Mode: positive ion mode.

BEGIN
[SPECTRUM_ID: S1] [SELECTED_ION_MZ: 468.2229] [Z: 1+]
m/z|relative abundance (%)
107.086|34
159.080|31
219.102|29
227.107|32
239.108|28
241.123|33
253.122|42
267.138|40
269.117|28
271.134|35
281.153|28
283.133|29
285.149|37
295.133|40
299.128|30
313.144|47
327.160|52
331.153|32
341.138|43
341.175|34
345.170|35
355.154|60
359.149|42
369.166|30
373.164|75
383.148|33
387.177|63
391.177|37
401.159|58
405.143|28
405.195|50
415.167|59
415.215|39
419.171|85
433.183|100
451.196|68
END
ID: Likely formula C23H30O9 ([M+NH4]+, ion C23H34NO9+). (p = 0.96). RT 7.4 min.
Peak formulas, by exact mass: 107.086 C8H11+; 159.080 C11H11O+; 219.102 C13H15O3+; 227.107 C15H15O2+; 239.108 C16H15O2+; 241.123 C16H17O2+; 253.122 C17H17O2+; 271.134 C17H19O3+; 285.149 C18H21O3+; 327.160 C20H23O4+; 341.138 C20H21O5+; 341.175 C21H25O4+; 345.170 C20H25O5+; 355.154 C21H23O5+; 359.149 C20H23O6+; 373.164 C21H25O6+; 391.177 C21H27O7+; 419.171 C22H27O8+; 451.196 C23H31O9+

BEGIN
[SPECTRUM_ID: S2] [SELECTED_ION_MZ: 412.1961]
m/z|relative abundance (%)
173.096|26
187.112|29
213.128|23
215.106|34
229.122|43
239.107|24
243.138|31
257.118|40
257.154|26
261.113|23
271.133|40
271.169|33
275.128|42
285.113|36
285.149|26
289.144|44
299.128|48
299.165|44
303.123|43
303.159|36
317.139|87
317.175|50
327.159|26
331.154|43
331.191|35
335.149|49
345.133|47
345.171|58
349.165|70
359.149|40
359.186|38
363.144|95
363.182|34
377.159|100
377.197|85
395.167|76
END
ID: Likely formula C20H26O8 ([M+NH4]+, ion C20H30NO8+). (p = 0.98). RT 7.5 min.
Peak formulas, by exact mass: 173.096 C12H13O+; 187.112 C13H15O+; 213.128 C15H17O+; 215.106 C14H15O2+; 229.122 C15H17O2+; 257.154 C17H21O2+; 261.113 C15H17O4+; 271.133 C17H19O3+; 271.169 C18H23O2+; 275.128 C16H19O4+; 285.113 C17H17O4+; 285.149 C18H21O3+; 289.144 C17H21O4+; 299.128 C18H19O4+; 299.165 C19H23O3+; 303.123 C17H19O5+; 303.159 C18H23O4+; 317.139 C18H21O5+; 317.175 C19H25O4+; 331.154 C19H23O5+; 335.149 C18H23O6+; 349.165 C19H25O6+; 363.144 C19H23O7+

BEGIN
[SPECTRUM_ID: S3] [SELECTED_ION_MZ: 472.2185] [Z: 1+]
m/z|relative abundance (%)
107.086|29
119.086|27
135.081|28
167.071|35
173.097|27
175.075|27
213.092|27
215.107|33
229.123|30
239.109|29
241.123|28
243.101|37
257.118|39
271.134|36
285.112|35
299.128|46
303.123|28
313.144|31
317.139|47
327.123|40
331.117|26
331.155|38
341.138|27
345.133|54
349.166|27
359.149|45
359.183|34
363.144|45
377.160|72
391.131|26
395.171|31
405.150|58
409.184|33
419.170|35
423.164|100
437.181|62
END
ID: Likely formula C22H30O10 ([M+NH4]+, ion C22H34NO10+). (p = 0.90). RT 7.5 min.
Peak formulas, by exact mass: 107.086 C8H11+; 119.086 C9H11+; 135.081 C9H11O+; 167.071 C9H11O3+; 173.097 C12H13O+; 213.092 C14H13O2+; 215.107 C14H15O2+; 229.123 C15H17O2+; 241.123 C16H17O2+; 257.118 C16H17O3+; 313.144 C19H21O4+; 327.123 C19H19O5+; 331.155 C19H23O5+; 345.133 C19H21O6+; 349.166 C19H25O6+; 363.144 C19H23O7+; 377.160 C20H25O7+; 395.171 C20H27O8+; 419.170 C22H27O8+; 437.181 C22H29O9+

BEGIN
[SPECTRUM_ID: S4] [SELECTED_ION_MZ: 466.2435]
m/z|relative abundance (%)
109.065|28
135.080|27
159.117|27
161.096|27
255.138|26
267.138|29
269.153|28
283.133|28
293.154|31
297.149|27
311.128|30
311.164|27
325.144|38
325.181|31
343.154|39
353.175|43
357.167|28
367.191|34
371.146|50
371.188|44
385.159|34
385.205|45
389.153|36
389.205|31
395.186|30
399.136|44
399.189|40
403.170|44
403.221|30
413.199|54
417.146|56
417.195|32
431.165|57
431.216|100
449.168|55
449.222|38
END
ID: The ion is C24H36NO8+. RT 7.5 min.

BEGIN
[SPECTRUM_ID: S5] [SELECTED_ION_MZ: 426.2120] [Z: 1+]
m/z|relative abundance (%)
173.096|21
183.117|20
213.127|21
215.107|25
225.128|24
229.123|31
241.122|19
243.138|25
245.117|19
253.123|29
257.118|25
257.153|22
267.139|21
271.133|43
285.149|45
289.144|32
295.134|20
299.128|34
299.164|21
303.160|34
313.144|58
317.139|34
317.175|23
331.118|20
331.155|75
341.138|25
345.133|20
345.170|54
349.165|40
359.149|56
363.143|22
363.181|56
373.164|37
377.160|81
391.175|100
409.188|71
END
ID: Likely formula C21H28O8 ([M+NH4]+, ion C21H32NO8+). (p = 0.96). RT 7.5 min.
Peak formulas, by exact mass: 173.096 C12H13O+; 183.117 C14H15+; 213.127 C15H17O+; 215.107 C14H15O2+; 225.128 C16H17O+; 229.123 C15H17O2+; 243.138 C16H19O2+; 245.117 C15H17O3+; 267.139 C18H19O2+; 285.149 C18H21O3+; 289.144 C17H21O4+; 295.134 C19H19O3+; 299.128 C18H19O4+; 299.164 C19H23O3+; 303.160 C18H23O4+; 313.144 C19H21O4+; 317.139 C18H21O5+; 317.175 C19H25O4+; 331.118 C18H19O6+; 331.155 C19H23O5+; 341.138 C20H21O5+; 345.170 C20H25O5+; 349.165 C19H25O6+; 359.149 C20H23O6+; 363.181 C20H27O6+; 373.164 C21H25O6+; 377.160 C20H25O7+; 409.188 C21H29O8+

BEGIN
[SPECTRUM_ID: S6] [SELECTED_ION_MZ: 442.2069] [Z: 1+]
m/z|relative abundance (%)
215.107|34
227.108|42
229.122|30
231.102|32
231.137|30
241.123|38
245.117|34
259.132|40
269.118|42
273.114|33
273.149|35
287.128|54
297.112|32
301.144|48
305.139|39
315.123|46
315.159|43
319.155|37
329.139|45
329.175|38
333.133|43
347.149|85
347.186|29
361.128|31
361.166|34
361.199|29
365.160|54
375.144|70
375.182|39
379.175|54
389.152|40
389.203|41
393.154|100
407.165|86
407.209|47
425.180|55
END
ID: Likely formula C21H28O9 ([M+NH4]+, ion C21H32NO9+). (p = 0.96). RT 7.5 min.
Peak formulas, by exact mass: 215.107 C14H15O2+; 227.108 C15H15O2+; 229.122 C15H17O2+; 231.102 C14H15O3+; 241.123 C16H17O2+; 245.117 C15H17O3+; 273.149 C17H21O3+; 297.112 C18H17O4+; 301.144 C18H21O4+; 305.139 C17H21O5+; 315.123 C18H19O5+; 315.159 C19H23O4+; 319.155 C18H23O5+; 329.139 C19H21O5+; 329.175 C20H25O4+; 333.133 C18H21O6+; 347.149 C19H23O6+; 347.186 C20H27O5+; 361.166 C20H25O6+; 365.160 C19H25O7+; 375.144 C20H23O7+; 379.175 C20H27O7+; 425.180 C21H29O9+

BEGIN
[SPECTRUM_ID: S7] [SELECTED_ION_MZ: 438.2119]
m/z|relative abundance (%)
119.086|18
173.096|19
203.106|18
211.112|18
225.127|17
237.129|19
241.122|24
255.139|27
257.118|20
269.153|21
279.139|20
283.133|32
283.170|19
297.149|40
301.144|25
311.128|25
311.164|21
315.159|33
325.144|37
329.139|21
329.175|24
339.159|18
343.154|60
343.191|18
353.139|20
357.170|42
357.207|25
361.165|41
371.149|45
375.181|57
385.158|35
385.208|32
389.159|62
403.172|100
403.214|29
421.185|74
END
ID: Likely formula C22H28O8 ([M+NH4]+, ion C22H32NO8+). (p = 0.97). RT 7.5 min.
Peak formulas, by exact mass: 119.086 C9H11+; 173.096 C12H13O+; 211.112 C15H15O+; 237.129 C17H17O+; 241.122 C16H17O2+; 255.139 C17H19O2+; 257.118 C16H17O3+; 279.139 C19H19O2+; 283.170 C19H23O2+; 297.149 C19H21O3+; 301.144 C18H21O4+; 311.128 C19H19O4+; 311.164 C20H23O3+; 315.159 C19H23O4+; 325.144 C20H21O4+; 329.139 C19H21O5+; 329.175 C20H25O4+; 339.159 C21H23O4+; 343.154 C20H23O5+; 343.191 C21H27O4+; 353.139 C21H21O5+; 357.170 C21H25O5+; 361.165 C20H25O6+; 371.149 C21H23O6+; 375.181 C21H27O6+

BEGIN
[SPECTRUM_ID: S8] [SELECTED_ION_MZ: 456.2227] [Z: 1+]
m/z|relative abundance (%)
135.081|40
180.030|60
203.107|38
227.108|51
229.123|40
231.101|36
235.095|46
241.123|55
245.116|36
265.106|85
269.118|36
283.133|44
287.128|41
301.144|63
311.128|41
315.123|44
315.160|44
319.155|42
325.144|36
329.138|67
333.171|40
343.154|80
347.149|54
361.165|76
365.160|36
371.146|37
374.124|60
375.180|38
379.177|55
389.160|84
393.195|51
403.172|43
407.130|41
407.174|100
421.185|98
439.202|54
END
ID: The ion is C22H34NO9+. (p = 0.99). RT 7.6 min.
Peak formulas, by exact mass: 135.081 C9H11O+; 180.030 C8H6NO4+; 203.107 C13H15O2+; 227.108 C15H15O2+; 229.123 C15H17O2+; 241.123 C16H17O2+; 311.128 C19H19O4+; 315.160 C19H23O4+; 319.155 C18H23O5+; 325.144 C20H21O4+; 329.138 C19H21O5+; 333.171 C19H25O5+; 343.154 C20H23O5+; 347.149 C19H23O6+; 361.165 C20H25O6+; 365.160 C19H25O7+; 375.180 C21H27O6+; 379.177 C20H27O7+; 389.160 C21H25O7+

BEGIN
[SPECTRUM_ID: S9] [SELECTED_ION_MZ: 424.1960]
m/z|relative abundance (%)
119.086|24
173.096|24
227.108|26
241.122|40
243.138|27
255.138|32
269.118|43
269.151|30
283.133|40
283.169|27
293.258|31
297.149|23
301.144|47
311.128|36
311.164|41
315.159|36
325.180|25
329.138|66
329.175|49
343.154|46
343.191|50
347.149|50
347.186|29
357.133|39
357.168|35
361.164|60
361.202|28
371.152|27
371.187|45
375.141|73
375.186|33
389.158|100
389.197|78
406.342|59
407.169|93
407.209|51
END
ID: Likely formula C21H26O8 ([M+NH4]+, ion C21H30NO8+). RT 7.6 min.

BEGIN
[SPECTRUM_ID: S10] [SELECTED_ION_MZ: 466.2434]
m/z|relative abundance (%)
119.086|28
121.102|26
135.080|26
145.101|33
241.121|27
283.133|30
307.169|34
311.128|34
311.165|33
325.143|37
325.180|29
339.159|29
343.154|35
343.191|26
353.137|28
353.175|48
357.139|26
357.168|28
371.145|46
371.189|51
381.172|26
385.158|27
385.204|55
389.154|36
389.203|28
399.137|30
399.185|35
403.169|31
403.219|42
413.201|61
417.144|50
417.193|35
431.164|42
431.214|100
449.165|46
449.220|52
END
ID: Likely formula C24H32O8 ([M+NH4]+, ion C24H36NO8+). RT 7.6 min.

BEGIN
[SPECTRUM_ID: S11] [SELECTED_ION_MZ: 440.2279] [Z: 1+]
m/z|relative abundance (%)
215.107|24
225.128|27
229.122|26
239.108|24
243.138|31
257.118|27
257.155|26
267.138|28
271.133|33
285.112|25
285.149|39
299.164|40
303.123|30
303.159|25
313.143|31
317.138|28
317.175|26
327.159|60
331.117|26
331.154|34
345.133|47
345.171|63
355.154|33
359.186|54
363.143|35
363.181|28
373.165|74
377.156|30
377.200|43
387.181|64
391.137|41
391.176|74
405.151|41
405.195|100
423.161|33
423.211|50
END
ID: Likely formula C22H30O8 ([M+NH4]+, ion C22H34NO8+). (p = 0.98). RT 7.6 min.
Peak formulas, by exact mass: 215.107 C14H15O2+; 225.128 C16H17O+; 229.122 C15H17O2+; 239.108 C16H15O2+; 243.138 C16H19O2+; 257.155 C17H21O2+; 299.164 C19H23O3+; 303.159 C18H23O4+; 313.143 C19H21O4+; 317.175 C19H25O4+; 327.159 C20H23O4+; 331.154 C19H23O5+; 345.133 C19H21O6+; 345.171 C20H25O5+; 355.154 C21H23O5+; 359.186 C21H27O5+; 363.181 C20H27O6+; 373.165 C21H25O6+; 387.181 C22H27O6+; 391.176 C21H27O7+

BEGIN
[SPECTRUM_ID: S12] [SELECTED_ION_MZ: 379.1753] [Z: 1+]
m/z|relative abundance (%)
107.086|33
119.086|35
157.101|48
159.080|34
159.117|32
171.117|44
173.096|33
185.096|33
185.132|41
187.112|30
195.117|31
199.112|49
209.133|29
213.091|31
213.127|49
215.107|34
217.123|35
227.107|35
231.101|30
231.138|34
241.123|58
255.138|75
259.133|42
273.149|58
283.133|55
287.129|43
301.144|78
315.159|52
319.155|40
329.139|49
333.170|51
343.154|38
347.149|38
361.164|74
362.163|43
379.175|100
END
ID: Likely formula C20H26O7 ([M+H]+, ion C20H27O7+). (p = 0.89). RT 7.6 min.
Peak formulas, by exact mass: 107.086 C8H11+; 119.086 C9H11+; 157.101 C12H13+; 159.080 C11H11O+; 159.117 C12H15+; 171.117 C13H15+; 173.096 C12H13O+; 185.096 C13H13O+; 185.132 C14H17+; 187.112 C13H15O+; 195.117 C15H15+; 199.112 C14H15O+; 209.133 C16H17+; 213.091 C14H13O2+; 213.127 C15H17O+; 215.107 C14H15O2+; 217.123 C14H17O2+; 227.107 C15H15O2+; 231.138 C15H19O2+; 241.123 C16H17O2+; 255.138 C17H19O2+; 259.133 C16H19O3+; 273.149 C17H21O3+; 283.133 C18H19O3+; 287.129 C17H19O4+; 301.144 C18H21O4+; 315.159 C19H23O4+; 319.155 C18H23O5+; 329.139 C19H21O5+; 333.170 C19H25O5+; 343.154 C20H23O5+; 347.149 C19H23O6+; 379.175 precursor

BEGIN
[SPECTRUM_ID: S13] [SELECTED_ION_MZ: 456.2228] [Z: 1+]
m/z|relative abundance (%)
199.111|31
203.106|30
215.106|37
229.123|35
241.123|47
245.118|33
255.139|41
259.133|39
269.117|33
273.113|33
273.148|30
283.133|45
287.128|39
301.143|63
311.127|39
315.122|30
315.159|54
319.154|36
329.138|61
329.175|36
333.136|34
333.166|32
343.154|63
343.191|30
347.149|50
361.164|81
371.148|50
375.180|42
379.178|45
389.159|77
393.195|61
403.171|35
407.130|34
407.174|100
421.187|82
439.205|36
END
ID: Likely formula C22H30O9 ([M+NH4]+, ion C22H34NO9+). RT 7.7 min.

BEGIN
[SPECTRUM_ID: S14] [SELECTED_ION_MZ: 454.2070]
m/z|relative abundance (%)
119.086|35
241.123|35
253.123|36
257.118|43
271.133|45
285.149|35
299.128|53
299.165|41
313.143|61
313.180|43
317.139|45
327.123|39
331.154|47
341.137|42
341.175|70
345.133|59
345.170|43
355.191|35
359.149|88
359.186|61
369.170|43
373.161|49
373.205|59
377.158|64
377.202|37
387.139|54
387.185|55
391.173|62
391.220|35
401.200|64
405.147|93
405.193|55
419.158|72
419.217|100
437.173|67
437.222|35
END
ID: The ion is C22H32NO9+. A better scan would help confirm this. RT 7.7 min.

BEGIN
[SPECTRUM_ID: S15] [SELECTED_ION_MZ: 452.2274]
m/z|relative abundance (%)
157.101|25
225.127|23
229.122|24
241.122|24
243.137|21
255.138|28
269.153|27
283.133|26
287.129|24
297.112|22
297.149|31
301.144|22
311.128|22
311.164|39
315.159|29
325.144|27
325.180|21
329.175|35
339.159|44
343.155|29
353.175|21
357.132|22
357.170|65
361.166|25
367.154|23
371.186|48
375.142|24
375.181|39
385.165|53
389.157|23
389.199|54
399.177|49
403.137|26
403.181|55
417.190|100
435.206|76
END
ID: Likely formula C23H30O8 ([M+NH4]+, ion C23H34NO8+). RT 7.7 min.

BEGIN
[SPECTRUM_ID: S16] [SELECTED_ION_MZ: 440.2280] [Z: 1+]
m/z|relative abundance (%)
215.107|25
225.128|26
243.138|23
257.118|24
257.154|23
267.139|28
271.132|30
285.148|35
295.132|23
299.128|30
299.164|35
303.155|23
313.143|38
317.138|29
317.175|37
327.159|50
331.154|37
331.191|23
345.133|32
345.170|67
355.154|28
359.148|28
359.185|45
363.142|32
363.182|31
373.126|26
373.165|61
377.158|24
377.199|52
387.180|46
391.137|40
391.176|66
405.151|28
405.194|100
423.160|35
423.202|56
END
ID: Likely formula C22H30O8 ([M+NH4]+, ion C22H34NO8+). RT 7.7 min.

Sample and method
Source given for the study: environmental samples
MS platform: Q Exactive
Preparation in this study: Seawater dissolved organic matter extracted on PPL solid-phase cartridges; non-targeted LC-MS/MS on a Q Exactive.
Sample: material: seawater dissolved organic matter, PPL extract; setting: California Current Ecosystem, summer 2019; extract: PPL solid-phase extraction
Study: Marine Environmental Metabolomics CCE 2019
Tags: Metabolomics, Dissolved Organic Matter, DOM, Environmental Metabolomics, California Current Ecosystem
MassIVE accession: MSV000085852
